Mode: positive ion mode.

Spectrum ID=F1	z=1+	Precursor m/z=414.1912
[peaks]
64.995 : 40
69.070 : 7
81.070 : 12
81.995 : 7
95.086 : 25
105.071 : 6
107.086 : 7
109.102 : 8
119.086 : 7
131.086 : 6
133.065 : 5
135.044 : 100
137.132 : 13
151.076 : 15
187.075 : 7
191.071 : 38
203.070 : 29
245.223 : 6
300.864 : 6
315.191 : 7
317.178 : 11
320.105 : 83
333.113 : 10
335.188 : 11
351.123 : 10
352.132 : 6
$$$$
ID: Small ions: 137.132 C10H17+, 131.086 C10H11+, 119.086 C9H11+, 109.102 C8H13+, 107.086 C8H11+, 95.086 C7H11+, 81.070 C6H9+, 69.070 C5H9+. RT = 267 s

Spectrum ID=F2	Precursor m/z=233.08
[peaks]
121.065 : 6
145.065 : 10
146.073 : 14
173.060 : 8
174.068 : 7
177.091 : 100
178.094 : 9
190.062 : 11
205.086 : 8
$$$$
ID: Small ions: 121.065 C8H9O+. RT = 267 s

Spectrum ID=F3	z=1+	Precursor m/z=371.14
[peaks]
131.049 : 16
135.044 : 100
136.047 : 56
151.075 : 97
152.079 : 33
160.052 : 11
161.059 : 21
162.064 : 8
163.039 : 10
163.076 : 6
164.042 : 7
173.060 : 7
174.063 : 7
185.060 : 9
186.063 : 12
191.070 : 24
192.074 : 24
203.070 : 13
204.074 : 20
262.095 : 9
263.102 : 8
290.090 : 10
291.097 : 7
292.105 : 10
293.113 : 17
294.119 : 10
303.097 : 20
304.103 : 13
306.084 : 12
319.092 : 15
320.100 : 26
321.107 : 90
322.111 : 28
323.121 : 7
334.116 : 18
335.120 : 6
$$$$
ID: Best ion formula, uncertain: C21H21O6+. The selected precursor is its M+2 isotope peak. RT = 268 s

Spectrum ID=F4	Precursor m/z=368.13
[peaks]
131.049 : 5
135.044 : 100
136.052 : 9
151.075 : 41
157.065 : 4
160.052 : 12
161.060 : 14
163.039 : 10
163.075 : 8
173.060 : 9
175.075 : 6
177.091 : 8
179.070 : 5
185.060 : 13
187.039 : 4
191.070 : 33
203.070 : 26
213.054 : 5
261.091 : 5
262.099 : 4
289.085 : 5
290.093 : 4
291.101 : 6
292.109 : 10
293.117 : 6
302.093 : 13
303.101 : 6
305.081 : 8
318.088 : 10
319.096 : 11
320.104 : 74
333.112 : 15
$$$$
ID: No confident match or formula. RT = 268 s

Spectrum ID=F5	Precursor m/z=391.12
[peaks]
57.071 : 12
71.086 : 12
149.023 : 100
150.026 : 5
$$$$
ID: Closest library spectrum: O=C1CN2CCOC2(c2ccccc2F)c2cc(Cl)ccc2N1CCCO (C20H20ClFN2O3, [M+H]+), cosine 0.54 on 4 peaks; too weak to name it. Small ions: 71.086 C5H11+, 57.071 C4H9+. RT = 270 s

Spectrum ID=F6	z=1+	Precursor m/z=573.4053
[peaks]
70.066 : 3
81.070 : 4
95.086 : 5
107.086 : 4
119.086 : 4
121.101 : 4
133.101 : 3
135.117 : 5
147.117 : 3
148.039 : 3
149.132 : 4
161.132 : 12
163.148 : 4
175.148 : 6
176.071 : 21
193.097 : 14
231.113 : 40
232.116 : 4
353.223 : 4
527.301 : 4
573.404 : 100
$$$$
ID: Small ions: 163.148 C12H19+, 161.132 C12H17+, 149.132 C11H17+, 147.117 C11H15+, 135.117 C10H15+, 133.101 C10H13+, 119.086 C9H11+, 107.086 C8H11+, 95.086 C7H11+, 81.070 C6H9+, 70.066 C4H8N+. RT = 273 s

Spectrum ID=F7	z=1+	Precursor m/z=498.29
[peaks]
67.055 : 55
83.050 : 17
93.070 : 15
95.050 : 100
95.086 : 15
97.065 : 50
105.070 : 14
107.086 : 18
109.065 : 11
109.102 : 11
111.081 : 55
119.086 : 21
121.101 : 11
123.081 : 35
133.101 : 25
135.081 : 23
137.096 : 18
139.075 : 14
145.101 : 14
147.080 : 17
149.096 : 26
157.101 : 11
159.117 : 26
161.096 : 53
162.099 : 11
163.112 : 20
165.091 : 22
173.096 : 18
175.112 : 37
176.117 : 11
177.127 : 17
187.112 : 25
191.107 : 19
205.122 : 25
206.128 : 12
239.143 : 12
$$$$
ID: Small ions: 163.112 C11H15O+, 159.117 C12H15+, 157.101 C12H13+, 149.096 C10H13O+, 145.101 C11H13+, 137.096 C9H13O+, 135.081 C9H11O+, 133.101 C10H13+, 123.081 C8H11O+, 119.086 C9H11+, 111.081 C7H11O+, 109.102 C8H13+, 109.065 C7H9O+, 107.086 C8H11+, 105.070 C8H9+, 97.065 C6H9O+, 95.086 C7H11+, 95.050 C6H7O+, 93.070 C7H9+, 83.050 C5H7O+, 67.055 C5H7+. RT = 275 s

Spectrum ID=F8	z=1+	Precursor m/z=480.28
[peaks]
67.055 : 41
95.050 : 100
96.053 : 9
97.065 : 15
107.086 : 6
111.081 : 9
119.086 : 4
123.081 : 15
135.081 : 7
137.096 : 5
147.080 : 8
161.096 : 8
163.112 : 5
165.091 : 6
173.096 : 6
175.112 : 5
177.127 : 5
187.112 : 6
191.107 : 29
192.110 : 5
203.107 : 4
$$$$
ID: Small ions: 163.112 C11H15O+, 135.081 C9H11O+, 123.081 C8H11O+, 111.081 C7H11O+, 107.086 C8H11+, 97.065 C6H9O+, 95.050 C6H7O+, 67.055 C5H7+. RT = 275 s

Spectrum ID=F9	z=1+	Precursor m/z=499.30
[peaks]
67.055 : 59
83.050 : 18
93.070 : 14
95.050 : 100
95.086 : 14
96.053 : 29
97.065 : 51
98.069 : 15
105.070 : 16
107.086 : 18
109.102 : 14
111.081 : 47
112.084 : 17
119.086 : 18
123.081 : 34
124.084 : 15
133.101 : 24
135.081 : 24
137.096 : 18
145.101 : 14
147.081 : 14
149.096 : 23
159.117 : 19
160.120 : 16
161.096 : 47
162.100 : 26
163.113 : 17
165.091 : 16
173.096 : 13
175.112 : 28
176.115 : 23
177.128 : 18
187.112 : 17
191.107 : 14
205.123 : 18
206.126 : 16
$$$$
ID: Small ions: 159.117 C12H15+, 149.096 C10H13O+, 145.101 C11H13+, 137.096 C9H13O+, 135.081 C9H11O+, 133.101 C10H13+, 123.081 C8H11O+, 119.086 C9H11+, 111.081 C7H11O+, 109.102 C8H13+, 107.086 C8H11+, 105.070 C8H9+, 97.065 C6H9O+, 95.086 C7H11+, 95.050 C6H7O+, 93.070 C7H9+, 83.050 C5H7O+, 67.055 C5H7+. RT = 276 s

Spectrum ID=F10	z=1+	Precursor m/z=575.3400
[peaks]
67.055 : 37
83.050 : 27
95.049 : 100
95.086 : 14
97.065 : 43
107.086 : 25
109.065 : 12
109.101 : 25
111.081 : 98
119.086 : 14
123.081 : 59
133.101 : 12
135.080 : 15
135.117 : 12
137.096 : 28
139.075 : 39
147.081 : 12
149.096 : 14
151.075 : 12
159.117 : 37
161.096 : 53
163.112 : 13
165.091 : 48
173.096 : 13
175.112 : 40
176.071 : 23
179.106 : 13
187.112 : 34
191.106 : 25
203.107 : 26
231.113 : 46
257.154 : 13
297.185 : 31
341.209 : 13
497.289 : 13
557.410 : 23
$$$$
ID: Small ions: 163.112 C11H15O+, 159.117 C12H15+, 137.096 C9H13O+, 135.117 C10H15+, 135.080 C9H11O+, 133.101 C10H13+, 123.081 C8H11O+, 119.086 C9H11+, 111.081 C7H11O+, 109.101 C8H13+, 109.065 C7H9O+, 107.086 C8H11+, 97.065 C6H9O+, 95.086 C7H11+, 95.049 C6H7O+, 83.050 C5H7O+, 67.055 C5H7+. RT = 276 s

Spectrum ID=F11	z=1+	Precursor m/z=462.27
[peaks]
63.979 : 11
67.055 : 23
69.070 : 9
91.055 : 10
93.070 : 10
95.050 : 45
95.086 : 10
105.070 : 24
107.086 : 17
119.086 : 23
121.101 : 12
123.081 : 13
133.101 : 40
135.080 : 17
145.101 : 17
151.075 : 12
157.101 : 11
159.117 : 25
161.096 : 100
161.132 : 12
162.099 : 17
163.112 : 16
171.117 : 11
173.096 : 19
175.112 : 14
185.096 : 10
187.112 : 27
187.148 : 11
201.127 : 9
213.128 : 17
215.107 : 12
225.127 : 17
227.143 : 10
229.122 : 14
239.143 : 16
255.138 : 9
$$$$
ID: Small ions: 171.117 C13H15+, 163.112 C11H15O+, 161.132 C12H17+, 159.117 C12H15+, 157.101 C12H13+, 145.101 C11H13+, 135.080 C9H11O+, 133.101 C10H13+, 123.081 C8H11O+, 119.086 C9H11+, 107.086 C8H11+, 105.070 C8H9+, 95.086 C7H11+, 95.050 C6H7O+, 93.070 C7H9+, 91.055 C7H7+, 69.070 C5H9+, 67.055 C5H7+. RT = 277 s

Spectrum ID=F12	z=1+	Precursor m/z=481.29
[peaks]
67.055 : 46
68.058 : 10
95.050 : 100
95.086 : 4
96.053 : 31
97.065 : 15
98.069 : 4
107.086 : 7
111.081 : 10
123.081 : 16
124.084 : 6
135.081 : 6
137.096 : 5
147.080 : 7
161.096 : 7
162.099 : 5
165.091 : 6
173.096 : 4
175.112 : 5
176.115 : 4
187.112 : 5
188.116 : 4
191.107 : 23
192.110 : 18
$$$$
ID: Small ions: 135.081 C9H11O+, 123.081 C8H11O+, 111.081 C7H11O+, 107.086 C8H11+, 97.065 C6H9O+, 95.050 C6H7O+, 67.055 C5H7+. RT = 277 s

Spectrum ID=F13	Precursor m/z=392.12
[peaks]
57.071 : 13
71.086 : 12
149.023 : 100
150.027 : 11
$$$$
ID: Small ions: 71.086 C5H11+, 57.071 C4H9+. RT = 283 s

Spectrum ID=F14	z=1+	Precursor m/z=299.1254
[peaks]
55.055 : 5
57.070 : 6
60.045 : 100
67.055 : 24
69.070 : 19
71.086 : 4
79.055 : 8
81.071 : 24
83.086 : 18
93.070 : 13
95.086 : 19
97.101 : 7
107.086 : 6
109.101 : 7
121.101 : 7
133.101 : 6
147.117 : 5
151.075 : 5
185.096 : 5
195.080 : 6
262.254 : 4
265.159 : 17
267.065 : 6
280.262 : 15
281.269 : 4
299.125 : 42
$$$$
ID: Small ions: 133.101 C10H13+, 109.101 C8H13+, 107.086 C8H11+, 97.101 C7H13+, 95.086 C7H11+, 93.070 C7H9+, 83.086 C6H11+, 81.071 C6H9+, 79.055 C6H7+, 69.070 C5H9+, 67.055 C5H7+, 60.045 C2H6NO+, 57.070 C4H9+. RT = 289 s

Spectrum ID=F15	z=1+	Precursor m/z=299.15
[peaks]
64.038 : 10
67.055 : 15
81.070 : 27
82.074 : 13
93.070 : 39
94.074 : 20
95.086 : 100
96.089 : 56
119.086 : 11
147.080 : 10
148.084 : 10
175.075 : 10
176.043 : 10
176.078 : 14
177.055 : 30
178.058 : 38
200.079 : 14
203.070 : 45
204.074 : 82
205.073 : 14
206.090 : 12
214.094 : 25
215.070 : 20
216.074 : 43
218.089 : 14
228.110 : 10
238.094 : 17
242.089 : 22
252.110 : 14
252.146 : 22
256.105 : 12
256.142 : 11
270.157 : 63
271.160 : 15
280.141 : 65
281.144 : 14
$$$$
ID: Small ions: 119.086 C9H11+, 95.086 C7H11+, 93.070 C7H9+, 81.070 C6H9+, 67.055 C5H7+. RT = 294 s

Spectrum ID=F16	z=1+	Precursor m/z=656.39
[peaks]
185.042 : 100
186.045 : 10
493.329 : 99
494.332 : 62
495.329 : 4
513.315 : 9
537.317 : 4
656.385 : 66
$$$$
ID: No confident match or formula. RT = 304 s

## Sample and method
Source: Euphorbiaceae
Mass spectrometer: Q-Exactive Plus
Preparation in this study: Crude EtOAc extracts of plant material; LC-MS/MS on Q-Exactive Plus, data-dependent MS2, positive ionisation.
Sample: setting: New Caledonia; extract: ethyl acetate; material: plant crude extract; method: Q-Exactive Plus, ddMS2, positive mode
Project: New Caledonian Euphorbiaceae part2
